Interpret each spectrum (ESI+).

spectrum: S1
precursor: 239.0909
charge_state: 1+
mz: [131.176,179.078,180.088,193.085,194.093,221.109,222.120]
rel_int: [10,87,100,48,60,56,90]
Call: Ion formula C12H15O5+; adduct and structure open. A better scan would help confirm this. Much of the strong signal is not assigned to this ion. It comes off at 619 s.

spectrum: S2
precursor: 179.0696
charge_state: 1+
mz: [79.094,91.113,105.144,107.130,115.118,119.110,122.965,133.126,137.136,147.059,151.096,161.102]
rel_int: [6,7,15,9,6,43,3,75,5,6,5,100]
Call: Ion formula probably C10H11O3+. A better scan would help confirm this. Much of the strong signal is not assigned to this ion. It comes off at 618 s.

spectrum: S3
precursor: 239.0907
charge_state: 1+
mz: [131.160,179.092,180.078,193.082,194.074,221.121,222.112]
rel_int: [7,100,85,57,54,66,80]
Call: Ion formula probably C12H15O5+. A better scan would help confirm this. It comes off at 618 s.

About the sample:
Organism: Homo sapiens
Mass spectrometer: LTQ Orbitrap Velos (Thermo Scientific)
Material: maternal plasma
Title: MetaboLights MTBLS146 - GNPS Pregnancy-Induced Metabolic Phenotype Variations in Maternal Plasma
Tags: Homo sapiens
